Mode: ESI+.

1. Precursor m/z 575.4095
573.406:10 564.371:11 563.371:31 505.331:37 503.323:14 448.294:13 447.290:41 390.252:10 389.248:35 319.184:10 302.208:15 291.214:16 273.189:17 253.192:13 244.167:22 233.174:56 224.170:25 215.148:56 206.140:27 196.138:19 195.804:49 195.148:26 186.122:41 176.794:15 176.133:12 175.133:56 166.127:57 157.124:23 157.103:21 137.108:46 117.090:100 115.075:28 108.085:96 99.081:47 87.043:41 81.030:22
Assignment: Small ions: 137.108 C8H13N2+, 115.075 C6H11O2+, 99.081 C6H11O+. Observed at 531 s.

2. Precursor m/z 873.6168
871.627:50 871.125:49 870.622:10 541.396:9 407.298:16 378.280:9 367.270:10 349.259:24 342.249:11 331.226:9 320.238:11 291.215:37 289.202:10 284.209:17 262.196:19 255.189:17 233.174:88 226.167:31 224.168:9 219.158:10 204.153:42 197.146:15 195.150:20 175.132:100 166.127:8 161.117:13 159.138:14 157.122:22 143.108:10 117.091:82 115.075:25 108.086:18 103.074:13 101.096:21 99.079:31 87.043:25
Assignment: Small ions: 159.138 C9H19O2+, 157.122 C9H17O2+, 117.091 C6H13O2+, 101.096 C6H13O+, 87.043 C4H7O2+. Observed at 525 s.

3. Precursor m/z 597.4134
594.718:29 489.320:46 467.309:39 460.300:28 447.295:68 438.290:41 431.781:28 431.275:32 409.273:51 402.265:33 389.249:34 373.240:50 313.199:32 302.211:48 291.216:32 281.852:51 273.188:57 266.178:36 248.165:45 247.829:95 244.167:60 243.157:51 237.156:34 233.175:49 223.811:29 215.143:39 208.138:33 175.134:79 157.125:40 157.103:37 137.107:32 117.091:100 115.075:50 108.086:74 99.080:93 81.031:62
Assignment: Small ions: 137.107 C8H13N2+, 117.091 C6H13O2+, 115.075 C6H11O2+. Observed at 526 s.

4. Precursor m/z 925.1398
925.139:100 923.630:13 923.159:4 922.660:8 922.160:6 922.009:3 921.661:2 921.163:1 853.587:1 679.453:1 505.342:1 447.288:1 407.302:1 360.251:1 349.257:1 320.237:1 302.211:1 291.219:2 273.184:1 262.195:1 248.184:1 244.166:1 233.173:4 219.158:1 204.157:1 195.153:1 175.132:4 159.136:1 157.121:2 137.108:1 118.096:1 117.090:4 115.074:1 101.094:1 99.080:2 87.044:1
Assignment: Small ions: 137.108 C8H13N2+, 117.090 C6H13O2+, 87.044 C4H7O2+. Observed at 534 s.

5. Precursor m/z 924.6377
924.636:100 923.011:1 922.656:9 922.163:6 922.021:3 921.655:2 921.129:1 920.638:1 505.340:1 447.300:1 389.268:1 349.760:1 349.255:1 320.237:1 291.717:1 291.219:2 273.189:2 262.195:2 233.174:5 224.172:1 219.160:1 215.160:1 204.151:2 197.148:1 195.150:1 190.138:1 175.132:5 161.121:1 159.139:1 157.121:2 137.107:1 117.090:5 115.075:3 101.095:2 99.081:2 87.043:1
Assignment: Small ions: 137.107 C8H13N2+, 87.043 C4H7O2+. Observed at 533 s.

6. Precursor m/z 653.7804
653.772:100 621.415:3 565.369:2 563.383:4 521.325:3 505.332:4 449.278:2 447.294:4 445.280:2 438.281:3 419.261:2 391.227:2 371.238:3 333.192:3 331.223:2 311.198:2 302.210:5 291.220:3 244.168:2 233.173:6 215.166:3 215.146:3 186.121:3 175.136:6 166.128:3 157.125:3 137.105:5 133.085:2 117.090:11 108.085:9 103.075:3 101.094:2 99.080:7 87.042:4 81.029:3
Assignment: Small ions: 133.085 C6H13O3+, 103.075 C5H11O2+. Observed at 528 s.

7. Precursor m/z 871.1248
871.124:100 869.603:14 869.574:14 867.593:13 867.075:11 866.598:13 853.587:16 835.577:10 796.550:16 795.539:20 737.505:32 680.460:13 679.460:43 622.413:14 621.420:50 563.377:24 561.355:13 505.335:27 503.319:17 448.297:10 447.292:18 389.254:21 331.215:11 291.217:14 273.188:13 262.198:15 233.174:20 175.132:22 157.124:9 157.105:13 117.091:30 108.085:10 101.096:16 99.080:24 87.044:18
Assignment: Small ions: 117.091 C6H13O2+, 101.096 C6H13O+, 87.044 C4H7O2+. Observed at 531 s.

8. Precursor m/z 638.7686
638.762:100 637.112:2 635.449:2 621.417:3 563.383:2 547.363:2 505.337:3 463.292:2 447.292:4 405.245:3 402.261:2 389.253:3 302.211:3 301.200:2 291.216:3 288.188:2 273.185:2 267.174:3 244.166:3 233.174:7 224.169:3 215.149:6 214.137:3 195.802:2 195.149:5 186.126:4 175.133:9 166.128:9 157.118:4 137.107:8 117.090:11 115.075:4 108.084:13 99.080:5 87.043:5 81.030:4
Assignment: Small ions: 137.107 C8H13N2+, 115.075 C6H11O2+, 99.080 C6H11O+, 87.043 C4H7O2+. Observed at 531 s.

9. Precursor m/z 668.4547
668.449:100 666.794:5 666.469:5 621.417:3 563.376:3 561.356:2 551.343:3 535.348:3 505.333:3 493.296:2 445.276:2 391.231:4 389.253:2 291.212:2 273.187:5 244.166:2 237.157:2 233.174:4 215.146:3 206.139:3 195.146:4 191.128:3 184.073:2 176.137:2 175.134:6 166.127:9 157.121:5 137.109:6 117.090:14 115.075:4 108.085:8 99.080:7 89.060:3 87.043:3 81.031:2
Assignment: Small ions: 115.075 C6H11O2+, 99.080 C6H11O+, 87.043 C4H7O2+. Observed at 525 s.

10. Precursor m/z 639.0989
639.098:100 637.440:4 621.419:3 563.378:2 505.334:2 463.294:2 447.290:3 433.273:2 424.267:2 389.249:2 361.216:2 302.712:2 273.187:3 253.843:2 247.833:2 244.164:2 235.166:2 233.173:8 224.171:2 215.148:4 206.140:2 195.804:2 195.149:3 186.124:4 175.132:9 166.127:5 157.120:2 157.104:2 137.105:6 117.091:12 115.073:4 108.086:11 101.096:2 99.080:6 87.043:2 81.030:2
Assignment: Small ions: 117.091 C6H13O2+, 101.096 C6H13O+, 99.080 C6H11O+, 87.043 C4H7O2+. Observed at 531 s.

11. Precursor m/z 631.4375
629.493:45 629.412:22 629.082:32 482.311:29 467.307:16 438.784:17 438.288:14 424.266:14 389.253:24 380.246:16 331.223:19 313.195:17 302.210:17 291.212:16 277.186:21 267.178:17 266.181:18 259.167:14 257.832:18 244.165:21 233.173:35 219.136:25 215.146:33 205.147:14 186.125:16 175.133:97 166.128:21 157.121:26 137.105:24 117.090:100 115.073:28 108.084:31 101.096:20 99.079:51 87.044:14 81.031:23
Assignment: Small ions: 101.096 C6H13O+, 87.044 C4H7O2+. Observed at 531 s.

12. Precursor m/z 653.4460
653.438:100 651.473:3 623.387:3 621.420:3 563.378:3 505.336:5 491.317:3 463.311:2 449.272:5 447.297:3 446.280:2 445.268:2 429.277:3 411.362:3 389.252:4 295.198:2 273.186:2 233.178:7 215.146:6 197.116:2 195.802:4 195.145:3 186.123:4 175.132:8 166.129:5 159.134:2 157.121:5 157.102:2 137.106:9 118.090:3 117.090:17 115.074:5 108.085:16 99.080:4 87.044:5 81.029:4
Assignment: Precursor loses CH4O to 621.420. Small ions: 99.080 C6H11O+, 87.044 C4H7O2+. Observed at 527 s.

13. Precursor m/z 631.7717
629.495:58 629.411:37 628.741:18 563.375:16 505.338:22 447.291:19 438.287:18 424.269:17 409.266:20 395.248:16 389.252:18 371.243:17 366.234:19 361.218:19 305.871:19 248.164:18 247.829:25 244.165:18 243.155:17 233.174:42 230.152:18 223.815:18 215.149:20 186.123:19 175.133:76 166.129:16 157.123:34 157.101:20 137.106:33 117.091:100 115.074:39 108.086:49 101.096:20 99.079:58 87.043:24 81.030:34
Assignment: Small ions: 137.106 C8H13N2+, 117.091 C6H13O2+. Observed at 532 s.

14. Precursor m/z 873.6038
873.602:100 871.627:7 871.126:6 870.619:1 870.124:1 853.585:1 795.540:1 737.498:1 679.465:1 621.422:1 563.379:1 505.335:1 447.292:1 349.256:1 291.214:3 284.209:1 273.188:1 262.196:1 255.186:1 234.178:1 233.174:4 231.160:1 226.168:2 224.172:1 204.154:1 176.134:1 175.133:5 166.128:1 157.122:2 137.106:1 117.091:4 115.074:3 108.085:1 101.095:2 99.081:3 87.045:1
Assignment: Small ions: 157.122 C9H17O2+, 117.091 C6H13O2+, 99.081 C6H11O+. Observed at 527 s.

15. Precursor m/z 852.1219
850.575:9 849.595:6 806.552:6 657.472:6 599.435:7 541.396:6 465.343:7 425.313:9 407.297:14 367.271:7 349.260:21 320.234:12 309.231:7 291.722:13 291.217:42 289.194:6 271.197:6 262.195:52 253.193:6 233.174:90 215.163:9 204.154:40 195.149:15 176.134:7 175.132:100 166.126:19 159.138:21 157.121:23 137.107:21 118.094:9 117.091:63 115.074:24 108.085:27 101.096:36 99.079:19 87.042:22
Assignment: Small ions: 159.138 C9H19O2+, 137.107 C8H13N2+, 117.091 C6H13O2+, 101.096 C6H13O+. Observed at 528 s.

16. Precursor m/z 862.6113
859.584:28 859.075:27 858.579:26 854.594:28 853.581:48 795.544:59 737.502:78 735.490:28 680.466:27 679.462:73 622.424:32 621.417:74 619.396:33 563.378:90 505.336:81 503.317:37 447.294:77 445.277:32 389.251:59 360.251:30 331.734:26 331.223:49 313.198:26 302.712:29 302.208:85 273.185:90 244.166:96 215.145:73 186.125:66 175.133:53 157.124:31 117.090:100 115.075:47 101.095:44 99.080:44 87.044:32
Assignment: Small ions: 115.075 C6H11O2+, 87.044 C4H7O2+. Observed at 527 s.
